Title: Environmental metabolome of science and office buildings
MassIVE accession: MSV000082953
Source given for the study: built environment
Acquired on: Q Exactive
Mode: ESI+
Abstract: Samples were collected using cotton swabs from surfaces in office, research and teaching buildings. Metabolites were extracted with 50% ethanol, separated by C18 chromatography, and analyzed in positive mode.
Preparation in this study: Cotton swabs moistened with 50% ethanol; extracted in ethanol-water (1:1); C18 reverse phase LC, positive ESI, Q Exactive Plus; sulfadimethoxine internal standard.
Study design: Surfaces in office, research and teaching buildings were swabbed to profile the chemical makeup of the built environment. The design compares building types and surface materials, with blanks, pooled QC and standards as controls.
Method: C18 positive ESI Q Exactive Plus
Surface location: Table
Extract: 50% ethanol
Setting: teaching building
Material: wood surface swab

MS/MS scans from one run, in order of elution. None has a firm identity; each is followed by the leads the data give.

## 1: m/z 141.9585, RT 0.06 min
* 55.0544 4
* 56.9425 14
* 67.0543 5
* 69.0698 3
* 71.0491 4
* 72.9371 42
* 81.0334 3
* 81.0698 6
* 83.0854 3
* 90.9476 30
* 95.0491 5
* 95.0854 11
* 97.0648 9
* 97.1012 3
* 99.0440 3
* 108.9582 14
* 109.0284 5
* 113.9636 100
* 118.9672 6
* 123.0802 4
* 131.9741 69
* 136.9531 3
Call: Likely inorganic or metal-containing ion.

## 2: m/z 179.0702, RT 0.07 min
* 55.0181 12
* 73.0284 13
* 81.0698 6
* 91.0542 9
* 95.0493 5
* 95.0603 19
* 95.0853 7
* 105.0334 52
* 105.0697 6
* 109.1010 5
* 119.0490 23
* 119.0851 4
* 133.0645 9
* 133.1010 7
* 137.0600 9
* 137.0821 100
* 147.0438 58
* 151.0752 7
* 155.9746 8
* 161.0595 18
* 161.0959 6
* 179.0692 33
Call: Composition C10H11O3+; not identified further.
Fragment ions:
- 55.0181 = C3H3O+
- 73.0284 = C3H5O2+
- 81.0698 = C6H9+
- 91.0542 = C7H7+
- 95.0493 = C6H7O+
- 95.0853 = C7H11+
- 105.0334 = C7H5O+
- 105.0697 = C8H9+
- 119.0490 = C8H7O+
- 133.0645 = C9H9O+
- 137.0600 = C8H9O2+
- 147.0438 = C9H7O2+
- 151.0752 = C9H11O2+
- 161.0595 = C10H9O2+
- 179.0692 = precursor

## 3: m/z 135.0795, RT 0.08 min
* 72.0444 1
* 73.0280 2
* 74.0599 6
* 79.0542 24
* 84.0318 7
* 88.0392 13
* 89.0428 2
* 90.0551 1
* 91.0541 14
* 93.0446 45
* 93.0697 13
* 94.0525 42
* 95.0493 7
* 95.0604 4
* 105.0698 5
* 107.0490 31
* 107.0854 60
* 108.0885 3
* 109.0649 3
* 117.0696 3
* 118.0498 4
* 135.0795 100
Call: Mass differences fit CO to 107.0854, C2H4 to 107.0490, C2H2O to 93.0697. By mass alone: 117.0696 C9H9+, 109.0649 C7H9O+, 107.0854 C8H11+, 107.0490 C7H7O+, 105.0698 C8H9+, 95.0604 C5H7N2+, 95.0493 C6H7O+, 93.0697 C7H9+, 93.0446 C5H5N2+, 91.0541 C7H7+, 79.0542 C6H7+.

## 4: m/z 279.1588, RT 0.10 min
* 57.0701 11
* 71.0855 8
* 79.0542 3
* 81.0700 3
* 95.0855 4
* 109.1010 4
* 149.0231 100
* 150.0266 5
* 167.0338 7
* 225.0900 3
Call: Tentatively MEHP, CCCCC(CC)COC(=O)c1ccccc1C(=O)O (C16H22O4, [M+H]+).
Fragment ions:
- 57.0701 = C4H9+
- 71.0855 = C5H11+
- 95.0855 = C7H11+
- 149.0231 = C8H5O3+
- 167.0338 = C8H7O4+
Candidates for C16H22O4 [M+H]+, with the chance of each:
- MEHP, CCCCC(CC)COC(=O)c1ccccc1C(=O)O, p=0.64
- Octyl hydrogen phthalate, CCCCCCCCOC(=O)c1ccccc1C(=O)O, p=0.04
- something else, p=0.32

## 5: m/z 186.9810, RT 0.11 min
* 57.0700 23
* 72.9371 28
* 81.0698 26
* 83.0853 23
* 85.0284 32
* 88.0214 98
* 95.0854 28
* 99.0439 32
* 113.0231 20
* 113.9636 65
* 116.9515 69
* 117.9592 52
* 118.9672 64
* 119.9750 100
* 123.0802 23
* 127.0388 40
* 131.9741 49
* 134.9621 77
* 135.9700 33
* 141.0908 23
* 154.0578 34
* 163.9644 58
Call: Likely inorganic or metal-containing ion. A better scan would help confirm this.

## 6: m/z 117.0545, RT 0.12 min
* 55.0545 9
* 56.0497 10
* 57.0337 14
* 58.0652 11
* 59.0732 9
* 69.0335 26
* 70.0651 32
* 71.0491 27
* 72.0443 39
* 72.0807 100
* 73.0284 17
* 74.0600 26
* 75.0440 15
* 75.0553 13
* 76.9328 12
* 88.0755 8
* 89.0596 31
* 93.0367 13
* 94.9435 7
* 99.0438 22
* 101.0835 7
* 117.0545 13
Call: Mass differences fit H2O to 99.0438, CO to 89.0596, C2H2O to 75.0440, CH2O2 to 71.0491. By mass alone: 99.0438 C5H7O2+, 89.0596 C4H9O2+, 75.0553 C2H7N2O+, 75.0440 C3H7O2+, 73.0284 C3H5O2+, 72.0443 C3H6NO+, 71.0491 C4H7O+, 69.0335 C4H5O+, 57.0337 C3H5O+, 56.0497 C3H6N+, 55.0545 C4H7+.

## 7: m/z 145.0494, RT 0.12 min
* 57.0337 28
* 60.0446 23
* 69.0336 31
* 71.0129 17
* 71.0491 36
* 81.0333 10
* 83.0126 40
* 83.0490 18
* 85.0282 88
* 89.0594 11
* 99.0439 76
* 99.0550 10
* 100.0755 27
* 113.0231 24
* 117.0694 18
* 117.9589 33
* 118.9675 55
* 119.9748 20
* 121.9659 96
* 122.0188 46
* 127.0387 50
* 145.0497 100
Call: Composition C6H9O4+; not identified further.
Fragment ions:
- 57.0337 = C3H5O+
- 69.0336 = C4H5O+
- 71.0129 = C3H3O2+
- 71.0491 = C4H7O+
- 81.0333 = C5H5O+
- 83.0126 = C4H3O2+
- 83.0490 = C5H7O+
- 85.0282 = C4H5O2+
- 89.0594 = C4H9O2+
- 99.0439 = C5H7O2+
- 113.0231 = C5H5O3+
- 127.0387 = C6H7O3+
- 145.0497 = precursor

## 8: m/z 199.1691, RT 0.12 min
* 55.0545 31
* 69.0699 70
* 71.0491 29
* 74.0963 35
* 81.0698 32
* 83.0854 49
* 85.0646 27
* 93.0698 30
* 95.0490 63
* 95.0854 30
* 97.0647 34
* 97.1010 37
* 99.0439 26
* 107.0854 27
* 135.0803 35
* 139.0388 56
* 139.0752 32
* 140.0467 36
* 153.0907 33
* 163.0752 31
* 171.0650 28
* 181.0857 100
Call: C12H23O2+; most likely C12H22O2 as [M+H]+. No structure assigned.
Fragment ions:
- 55.0545 = C4H7+
- 69.0699 = C5H9+
- 71.0491 = C4H7O+
- 81.0698 = C6H9+
- 83.0854 = C6H11+
- 85.0646 = C5H9O+
- 93.0698 = C7H9+
- 95.0490 = C6H7O+
- 95.0854 = C7H11+
- 97.0647 = C6H9O+
- 97.1010 = C7H13+
- 99.0439 = C5H7O2+
- 107.0854 = C8H11+
Candidates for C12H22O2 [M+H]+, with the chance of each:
- 5-Dodecanolide, CCCCCCCC1CCCC(=O)O1, p=0.14
- 3Z-Decenyl acetate, CCCCCCC=CCCOC(C)=O, p=0.04
- something else, p=0.82

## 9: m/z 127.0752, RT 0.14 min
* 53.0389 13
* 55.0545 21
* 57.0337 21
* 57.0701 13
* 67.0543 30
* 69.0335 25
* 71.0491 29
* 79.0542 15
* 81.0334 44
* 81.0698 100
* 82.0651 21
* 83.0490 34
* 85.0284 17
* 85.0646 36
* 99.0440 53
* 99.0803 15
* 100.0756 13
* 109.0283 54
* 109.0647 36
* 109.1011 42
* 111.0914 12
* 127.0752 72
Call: C7H11O2+; most likely C7H10O2 as [M+H]+. No structure assigned.
Fragment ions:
- 53.0389 = C4H5+
- 55.0545 = C4H7+
- 57.0337 = C3H5O+
- 57.0701 = C4H9+
- 67.0543 = C5H7+
- 69.0335 = C4H5O+
- 71.0491 = C4H7O+
- 79.0542 = C6H7+
- 81.0334 = C5H5O+
- 81.0698 = C6H9+
- 83.0490 = C5H7O+
- 85.0284 = C4H5O2+
- 85.0646 = C5H9O+
- 99.0440 = C5H7O2+
- 99.0803 = C6H11O+
- 109.0647 = C7H9O+
- 127.0752 = precursor

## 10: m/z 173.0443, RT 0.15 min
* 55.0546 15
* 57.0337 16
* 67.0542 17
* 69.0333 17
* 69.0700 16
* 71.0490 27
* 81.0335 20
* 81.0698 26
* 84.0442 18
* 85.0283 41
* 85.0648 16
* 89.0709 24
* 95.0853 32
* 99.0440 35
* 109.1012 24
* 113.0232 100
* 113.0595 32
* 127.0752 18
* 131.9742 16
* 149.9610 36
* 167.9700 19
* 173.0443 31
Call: Best ion formula, uncertain: C7H9O5+.
Fragment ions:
- 55.0546 = C4H7+
- 57.0337 = C3H5O+
- 67.0542 = C5H7+
- 69.0333 = C4H5O+
- 71.0490 = C4H7O+
- 81.0335 = C5H5O+
- 85.0283 = C4H5O2+
- 85.0648 = C5H9O+
- 99.0440 = C5H7O2+
- 113.0232 = C5H5O3+
- 173.0443 = precursor

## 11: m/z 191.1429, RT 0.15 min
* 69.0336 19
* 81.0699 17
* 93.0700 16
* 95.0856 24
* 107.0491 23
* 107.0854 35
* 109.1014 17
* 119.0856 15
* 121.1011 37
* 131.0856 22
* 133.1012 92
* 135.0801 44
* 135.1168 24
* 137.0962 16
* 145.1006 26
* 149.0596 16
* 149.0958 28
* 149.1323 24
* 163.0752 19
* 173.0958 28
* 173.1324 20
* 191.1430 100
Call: Composition C13H19O+; not identified further. A better scan would help confirm this.
Fragment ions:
- 69.0336 = C4H5O+
- 81.0699 = C6H9+
- 93.0700 = C7H9+
- 95.0856 = C7H11+
- 107.0491 = C7H7O+
- 107.0854 = C8H11+
- 109.1014 = C8H13+
- 119.0856 = C9H11+
- 121.1011 = C9H13+
- 131.0856 = C10H11+
- 133.1012 = C10H13+
- 135.0801 = C9H11O+
- 135.1168 = C10H15+
- 137.0962 = C9H13O+
- 145.1006 = C11H13+
- 149.0958 = C10H13O+
- 149.1323 = C11H17+
- 173.1324 = C13H17+
- 191.1430 = precursor
Candidates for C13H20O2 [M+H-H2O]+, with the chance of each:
- CC(=O)C=CC12OC1(C)CCCC2(C)C, p=0.15
- CC(=O)C=CC1C(C)=CC(O)CC1(C)C, p=0.06
- something else, p=0.79

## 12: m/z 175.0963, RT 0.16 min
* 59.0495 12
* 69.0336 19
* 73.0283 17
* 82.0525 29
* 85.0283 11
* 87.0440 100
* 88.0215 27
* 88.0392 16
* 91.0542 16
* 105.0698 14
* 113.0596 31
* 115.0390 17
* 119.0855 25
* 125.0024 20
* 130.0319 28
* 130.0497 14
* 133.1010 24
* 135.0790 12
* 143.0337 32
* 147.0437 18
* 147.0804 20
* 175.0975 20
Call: Best ion formula, uncertain: C8H15O4+.

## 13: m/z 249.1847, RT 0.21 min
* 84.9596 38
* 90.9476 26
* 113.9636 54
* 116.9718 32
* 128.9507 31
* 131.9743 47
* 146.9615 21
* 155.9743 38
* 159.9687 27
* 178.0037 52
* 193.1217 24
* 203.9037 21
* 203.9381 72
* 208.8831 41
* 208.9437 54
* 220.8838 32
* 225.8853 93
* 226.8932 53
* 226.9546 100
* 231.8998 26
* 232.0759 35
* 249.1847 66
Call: Best ion formula, uncertain: C16H25O2+. A better scan would help confirm this. Some main peaks are unassigned, so the spectrum may be mixed.

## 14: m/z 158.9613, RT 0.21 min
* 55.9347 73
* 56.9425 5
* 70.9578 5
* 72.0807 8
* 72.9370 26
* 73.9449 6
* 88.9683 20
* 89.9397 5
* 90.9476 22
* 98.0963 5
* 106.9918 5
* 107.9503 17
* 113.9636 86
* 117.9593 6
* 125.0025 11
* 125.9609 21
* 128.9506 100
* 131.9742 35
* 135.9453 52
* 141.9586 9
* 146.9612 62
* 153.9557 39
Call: Likely inorganic or metal-containing ion.

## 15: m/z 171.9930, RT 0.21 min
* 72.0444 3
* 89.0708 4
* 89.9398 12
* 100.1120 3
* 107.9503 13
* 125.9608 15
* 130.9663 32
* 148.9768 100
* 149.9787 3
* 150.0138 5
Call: Likely inorganic or metal-containing ion.

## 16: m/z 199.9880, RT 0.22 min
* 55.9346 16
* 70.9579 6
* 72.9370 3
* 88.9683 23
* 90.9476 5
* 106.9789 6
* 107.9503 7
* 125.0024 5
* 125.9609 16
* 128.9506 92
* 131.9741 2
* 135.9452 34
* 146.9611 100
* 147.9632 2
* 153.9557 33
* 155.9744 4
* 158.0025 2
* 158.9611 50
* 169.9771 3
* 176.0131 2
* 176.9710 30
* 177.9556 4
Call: Likely inorganic or metal-containing ion.

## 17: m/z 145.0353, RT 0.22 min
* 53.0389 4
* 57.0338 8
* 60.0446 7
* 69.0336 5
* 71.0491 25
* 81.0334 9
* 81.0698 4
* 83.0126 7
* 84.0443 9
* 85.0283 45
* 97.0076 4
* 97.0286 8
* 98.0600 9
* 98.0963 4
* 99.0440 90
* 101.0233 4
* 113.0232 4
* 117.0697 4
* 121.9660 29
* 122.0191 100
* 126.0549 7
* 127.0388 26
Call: By mass alone: 99.0440 C5H7O2+, 97.0286 C5H5O2+, 85.0283 C4H5O2+, 84.0443 C4H6NO+, 83.0126 C4H3O2+, 81.0334 C5H5O+, 71.0491 C4H7O+, 69.0336 C4H5O+.

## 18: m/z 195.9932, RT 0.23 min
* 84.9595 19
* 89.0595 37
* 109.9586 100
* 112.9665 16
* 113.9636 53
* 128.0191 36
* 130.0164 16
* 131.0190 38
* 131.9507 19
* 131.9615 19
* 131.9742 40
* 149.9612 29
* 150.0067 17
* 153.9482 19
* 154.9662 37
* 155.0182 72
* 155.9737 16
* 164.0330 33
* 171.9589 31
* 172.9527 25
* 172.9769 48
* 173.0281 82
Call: Probably not a sample metabolite as such: iron adduct ion, FeC6H8N2O2+. A better scan would help confirm this.

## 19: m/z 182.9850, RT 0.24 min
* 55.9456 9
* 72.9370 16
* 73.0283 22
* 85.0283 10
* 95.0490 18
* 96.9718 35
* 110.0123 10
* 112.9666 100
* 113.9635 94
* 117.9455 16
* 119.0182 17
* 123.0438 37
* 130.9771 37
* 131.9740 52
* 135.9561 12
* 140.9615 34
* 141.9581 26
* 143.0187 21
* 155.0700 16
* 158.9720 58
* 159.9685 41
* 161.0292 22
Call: Likely inorganic or metal-containing ion.

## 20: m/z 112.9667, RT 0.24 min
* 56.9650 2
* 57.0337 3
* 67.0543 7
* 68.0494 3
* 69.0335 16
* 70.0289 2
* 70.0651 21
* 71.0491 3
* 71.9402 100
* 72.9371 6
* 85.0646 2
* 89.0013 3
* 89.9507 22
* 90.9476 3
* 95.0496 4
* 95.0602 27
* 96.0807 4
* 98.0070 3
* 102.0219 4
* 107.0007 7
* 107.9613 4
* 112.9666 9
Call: No annotation.

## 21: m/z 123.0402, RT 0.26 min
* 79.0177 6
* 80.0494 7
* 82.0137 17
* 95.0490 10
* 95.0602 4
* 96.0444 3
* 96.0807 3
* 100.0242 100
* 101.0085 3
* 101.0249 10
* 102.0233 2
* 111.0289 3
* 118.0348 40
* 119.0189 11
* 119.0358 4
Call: Probably not a sample metabolite as such: magnesium adduct ion, MgC4H7N2O+.

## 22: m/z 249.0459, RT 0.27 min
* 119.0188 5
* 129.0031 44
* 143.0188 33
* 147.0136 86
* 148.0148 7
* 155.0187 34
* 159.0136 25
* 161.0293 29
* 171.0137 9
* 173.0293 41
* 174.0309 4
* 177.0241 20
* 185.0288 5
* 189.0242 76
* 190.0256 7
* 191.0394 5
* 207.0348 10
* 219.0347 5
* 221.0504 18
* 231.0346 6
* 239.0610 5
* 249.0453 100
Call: Mass differences fit CO to 221.0504, C2H2O to 207.0348, C2H4O2 to 189.0242.
